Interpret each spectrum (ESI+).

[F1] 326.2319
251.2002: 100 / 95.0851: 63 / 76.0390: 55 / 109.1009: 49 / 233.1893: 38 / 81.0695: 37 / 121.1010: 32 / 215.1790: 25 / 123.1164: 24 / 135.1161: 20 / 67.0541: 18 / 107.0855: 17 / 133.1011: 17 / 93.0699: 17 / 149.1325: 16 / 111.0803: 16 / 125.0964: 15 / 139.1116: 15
A weak lead: FA 16:2;O amide of glycine, C18H31NO4, [M+H]+. It comes off at 519 s.

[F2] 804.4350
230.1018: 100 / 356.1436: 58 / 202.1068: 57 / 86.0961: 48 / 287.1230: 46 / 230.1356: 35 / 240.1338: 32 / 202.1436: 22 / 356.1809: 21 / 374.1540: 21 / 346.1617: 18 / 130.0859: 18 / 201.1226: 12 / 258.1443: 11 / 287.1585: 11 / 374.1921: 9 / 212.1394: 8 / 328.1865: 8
Small ions: 130.0859 C6H12NO2+, 86.0961 C5H12N+. It comes off at 612 s.

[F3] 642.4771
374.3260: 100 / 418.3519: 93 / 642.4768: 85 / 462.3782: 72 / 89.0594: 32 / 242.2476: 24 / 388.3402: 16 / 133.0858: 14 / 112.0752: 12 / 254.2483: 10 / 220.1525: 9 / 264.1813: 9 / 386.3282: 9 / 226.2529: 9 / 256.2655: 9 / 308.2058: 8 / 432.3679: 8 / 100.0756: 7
Small ions: 133.0858 C6H13O3+, 112.0752 C6H10NO+, 89.0594 C4H9O2+. It comes off at 809 s.

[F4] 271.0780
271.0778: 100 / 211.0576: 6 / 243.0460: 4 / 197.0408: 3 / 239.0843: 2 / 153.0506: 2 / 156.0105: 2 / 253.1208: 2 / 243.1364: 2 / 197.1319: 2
Main product ions: 243.0460 C8H12NaO7+, 211.0576 C8H12NaO5+, 197.0408 C7H10NaO5+. Ion formula probably C10H16NaO7+. It comes off at 370 s.

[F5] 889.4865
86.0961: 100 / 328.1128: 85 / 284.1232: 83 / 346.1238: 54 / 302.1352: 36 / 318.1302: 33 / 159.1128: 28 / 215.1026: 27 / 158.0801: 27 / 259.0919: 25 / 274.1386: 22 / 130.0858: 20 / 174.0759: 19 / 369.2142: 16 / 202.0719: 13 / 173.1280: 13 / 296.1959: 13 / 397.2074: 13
Small ions: 159.1128 C7H15N2O2+, 130.0858 C6H12NO2+, 86.0961 C5H12N+. It comes off at 764 s.

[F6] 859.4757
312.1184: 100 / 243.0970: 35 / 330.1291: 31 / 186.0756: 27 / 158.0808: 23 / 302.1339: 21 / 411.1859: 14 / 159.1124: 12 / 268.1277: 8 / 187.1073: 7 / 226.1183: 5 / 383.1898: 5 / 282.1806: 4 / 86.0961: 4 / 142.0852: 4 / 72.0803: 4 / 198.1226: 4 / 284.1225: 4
Small ions: 159.1124 C7H15N2O2+, 158.0808 C7H12NO3+. It comes off at 711 s.

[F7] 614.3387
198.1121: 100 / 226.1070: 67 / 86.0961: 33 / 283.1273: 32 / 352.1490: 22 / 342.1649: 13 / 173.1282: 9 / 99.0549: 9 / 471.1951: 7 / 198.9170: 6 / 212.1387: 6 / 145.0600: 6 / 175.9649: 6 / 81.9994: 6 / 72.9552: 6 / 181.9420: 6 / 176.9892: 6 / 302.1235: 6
Ion formula probably C28H48N5O10+. It comes off at 630 s.

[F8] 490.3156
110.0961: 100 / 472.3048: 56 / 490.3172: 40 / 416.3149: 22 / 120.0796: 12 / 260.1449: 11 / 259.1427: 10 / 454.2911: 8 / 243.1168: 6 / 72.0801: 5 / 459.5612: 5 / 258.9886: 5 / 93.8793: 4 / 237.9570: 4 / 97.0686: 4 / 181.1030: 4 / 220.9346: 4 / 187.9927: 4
Composition C28H44NO6+; not identified further. This scan alone may not settle the call. It comes off at 584 s.
Chance of each structure for C28H43NO6 [M+H]+: Borrelidin, CC1CC(C)CC(C)C(O)C(C#N)=CC=CCC(C2CCCC2C(=O)O)OC(=O)CC(O)C(C)C1 0.13 | something else 0.87

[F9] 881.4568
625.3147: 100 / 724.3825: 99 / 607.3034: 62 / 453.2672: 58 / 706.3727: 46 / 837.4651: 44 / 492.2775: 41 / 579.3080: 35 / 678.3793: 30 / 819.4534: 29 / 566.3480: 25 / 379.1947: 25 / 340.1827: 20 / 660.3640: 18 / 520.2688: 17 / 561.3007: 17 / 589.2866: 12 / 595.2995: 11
Neutral losses: CO2 to 837.4651, C8H13NO5 to 678.3793. It comes off at 812 s.

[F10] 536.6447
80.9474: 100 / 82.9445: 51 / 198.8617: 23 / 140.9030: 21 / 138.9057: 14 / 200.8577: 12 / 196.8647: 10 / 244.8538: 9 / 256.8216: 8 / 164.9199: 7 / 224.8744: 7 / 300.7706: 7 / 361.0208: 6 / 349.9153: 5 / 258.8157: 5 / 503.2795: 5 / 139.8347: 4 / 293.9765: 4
Reads as inorganic or metal-containing ion. It comes off at 46 s.

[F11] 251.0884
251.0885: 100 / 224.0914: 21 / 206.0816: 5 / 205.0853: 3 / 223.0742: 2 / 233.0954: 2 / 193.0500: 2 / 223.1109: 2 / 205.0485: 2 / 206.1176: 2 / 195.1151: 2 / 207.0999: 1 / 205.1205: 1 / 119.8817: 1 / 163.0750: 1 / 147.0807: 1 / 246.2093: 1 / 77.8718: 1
No confident match or formula. It comes off at 288 s.

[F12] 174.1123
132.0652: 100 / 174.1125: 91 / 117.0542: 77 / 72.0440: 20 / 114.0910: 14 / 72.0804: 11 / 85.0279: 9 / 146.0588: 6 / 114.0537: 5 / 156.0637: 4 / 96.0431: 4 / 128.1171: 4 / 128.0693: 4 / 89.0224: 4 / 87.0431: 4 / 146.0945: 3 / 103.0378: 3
C8H16NO3+; most likely C8H15NO3 as [M+H]+. No structure assigned. It comes off at 100 s.
Chance of each structure for C8H15NO3 [M+H]+: methyl 2-propan-2-yl-1,2-oxazolidine-5-carboxylate, COC(=O)C1CCN(C(C)C)O1 0.17 | something else 0.83

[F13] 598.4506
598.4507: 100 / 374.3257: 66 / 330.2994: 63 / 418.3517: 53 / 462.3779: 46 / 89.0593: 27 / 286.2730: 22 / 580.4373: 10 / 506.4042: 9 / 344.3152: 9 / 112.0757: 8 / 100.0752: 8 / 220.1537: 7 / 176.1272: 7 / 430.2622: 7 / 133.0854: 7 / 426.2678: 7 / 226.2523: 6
Ion formula probably C30H64NO10+. The call may need more than this one scan. It comes off at 800 s.

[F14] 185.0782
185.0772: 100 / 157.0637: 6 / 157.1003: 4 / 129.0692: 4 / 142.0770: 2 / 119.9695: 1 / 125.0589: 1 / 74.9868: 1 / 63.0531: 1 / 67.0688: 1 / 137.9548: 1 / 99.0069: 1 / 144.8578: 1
Small ions: 99.0069 C4H3O3+. It comes off at 234 s.

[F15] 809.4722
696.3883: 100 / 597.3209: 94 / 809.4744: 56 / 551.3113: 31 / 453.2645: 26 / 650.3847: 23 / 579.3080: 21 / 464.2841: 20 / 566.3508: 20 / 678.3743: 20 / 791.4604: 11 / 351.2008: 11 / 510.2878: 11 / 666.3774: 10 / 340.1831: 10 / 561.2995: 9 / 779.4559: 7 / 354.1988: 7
Ion formula probably C42H65N8O6S+. It comes off at 590 s.

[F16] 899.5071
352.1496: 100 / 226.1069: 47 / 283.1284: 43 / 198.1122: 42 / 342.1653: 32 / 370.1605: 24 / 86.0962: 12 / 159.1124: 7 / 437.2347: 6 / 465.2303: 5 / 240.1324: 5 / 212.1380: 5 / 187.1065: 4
Small ions: 159.1124 C7H15N2O2+, 86.0962 C5H12N+. It comes off at 732 s.

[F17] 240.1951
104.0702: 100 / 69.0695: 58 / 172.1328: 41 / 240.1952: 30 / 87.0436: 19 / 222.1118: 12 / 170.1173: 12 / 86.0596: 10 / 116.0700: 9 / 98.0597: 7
C14H26NO2+; most likely C14H25NO2 as [M+H]+. No structure assigned. It comes off at 338 s.
Chance of each structure for C14H25NO2 [M+H]+: CC(C)=CCN(CC=C(C)C)CCCC(=O)O (in silico) 0.11 | something else 0.89

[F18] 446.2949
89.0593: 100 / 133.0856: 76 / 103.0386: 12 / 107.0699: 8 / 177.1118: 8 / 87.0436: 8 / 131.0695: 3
C19H44NO10+; most likely C19H40O10 as [M+NH4]+. No structure assigned. Likely class: Organooxygen compounds. It comes off at 335 s.
Chance of each structure for C19H40O10 [M+NH4]+: nonaethylene glycol monomethyl ether, COCCOCCOCCOCCOCCOCCOCCOCCOCCO 0.46 | something else 0.54

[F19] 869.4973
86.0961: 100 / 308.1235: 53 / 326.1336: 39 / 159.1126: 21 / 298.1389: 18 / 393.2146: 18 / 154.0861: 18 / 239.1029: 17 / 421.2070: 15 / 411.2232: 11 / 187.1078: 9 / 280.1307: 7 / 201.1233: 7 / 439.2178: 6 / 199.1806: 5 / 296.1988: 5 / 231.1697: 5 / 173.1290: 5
Small ions: 159.1126 C7H15N2O2+, 154.0861 C8H12NO2+, 86.0961 C5H12N+. It comes off at 749 s.

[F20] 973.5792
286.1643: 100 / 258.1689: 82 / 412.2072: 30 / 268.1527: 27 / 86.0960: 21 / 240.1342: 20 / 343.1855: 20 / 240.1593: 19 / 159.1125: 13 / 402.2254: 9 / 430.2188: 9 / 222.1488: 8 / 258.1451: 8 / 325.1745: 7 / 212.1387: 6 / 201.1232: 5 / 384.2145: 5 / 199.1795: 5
Small ions: 159.1125 C7H15N2O2+, 86.0960 C5H12N+. It comes off at 804 s.

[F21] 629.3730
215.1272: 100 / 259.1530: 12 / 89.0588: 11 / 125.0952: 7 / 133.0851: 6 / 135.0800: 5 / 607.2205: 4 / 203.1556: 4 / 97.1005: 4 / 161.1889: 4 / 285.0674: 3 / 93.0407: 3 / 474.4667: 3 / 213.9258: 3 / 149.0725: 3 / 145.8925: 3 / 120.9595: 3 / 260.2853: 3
C29H57O14+; most likely C29H56O14 as [M+H]+. No structure assigned. It comes off at 679 s.
Chance of each structure for C29H56O14 [M+H]+: O=C(O)CCCCCCCC(=O)OCCOCCOCCOCCOCCOCCOCCOCCOCCOCCO (in silico) 0.14 | O=C(CCCCCCCC(=O)OCCOCCOCCOCCOCCO)OCCOCCOCCOCCOCCO (in silico) 0.03 | O=C(CCCCCCCC(=O)OCCOCCOCCOCCOCCOCCO)OCCOCCOCCOCCO (in silico) 0.03 | something else 0.80

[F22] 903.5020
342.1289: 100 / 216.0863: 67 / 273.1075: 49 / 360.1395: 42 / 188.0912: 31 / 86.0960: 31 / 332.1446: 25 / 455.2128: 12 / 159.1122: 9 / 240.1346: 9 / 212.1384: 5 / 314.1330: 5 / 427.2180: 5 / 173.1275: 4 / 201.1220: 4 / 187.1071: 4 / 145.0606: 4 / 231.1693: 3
Small ions: 159.1122 C7H15N2O2+, 86.0960 C5H12N+. It comes off at 737 s.

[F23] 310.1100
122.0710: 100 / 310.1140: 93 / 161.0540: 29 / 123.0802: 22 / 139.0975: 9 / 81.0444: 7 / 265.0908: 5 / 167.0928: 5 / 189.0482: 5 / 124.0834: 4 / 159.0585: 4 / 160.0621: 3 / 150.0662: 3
Small ions: 139.0975 C6H11N4+, 123.0802 C8H11O+, 122.0710 C6H8N3+. It comes off at 70 s.

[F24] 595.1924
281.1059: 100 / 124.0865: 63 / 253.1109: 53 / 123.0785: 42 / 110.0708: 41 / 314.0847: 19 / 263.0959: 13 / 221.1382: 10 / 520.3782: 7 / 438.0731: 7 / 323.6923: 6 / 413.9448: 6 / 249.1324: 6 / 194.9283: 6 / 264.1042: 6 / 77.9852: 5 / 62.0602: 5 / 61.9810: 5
Small ions: 124.0865 C6H10N3+, 110.0708 C5H8N3+, 62.0602 C2H8NO+. It comes off at 90 s.

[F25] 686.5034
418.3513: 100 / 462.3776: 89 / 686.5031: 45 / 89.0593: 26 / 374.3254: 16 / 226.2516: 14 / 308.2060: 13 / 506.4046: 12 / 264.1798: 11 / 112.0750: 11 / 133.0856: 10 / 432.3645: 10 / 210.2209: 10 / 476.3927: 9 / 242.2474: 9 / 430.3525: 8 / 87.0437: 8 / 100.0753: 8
Small ions: 133.0856 C6H13O3+, 89.0593 C4H9O2+, 87.0437 C4H7O2+. It comes off at 815 s.

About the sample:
Source given for the study: environmental samples
MS platform: Q Exactive
Preparation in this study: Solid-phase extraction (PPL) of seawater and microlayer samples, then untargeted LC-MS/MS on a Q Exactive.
Extract: solid-phase extraction (PPL)
Material: sea surface microlayer
Setting: seaspray mesocosm
Project: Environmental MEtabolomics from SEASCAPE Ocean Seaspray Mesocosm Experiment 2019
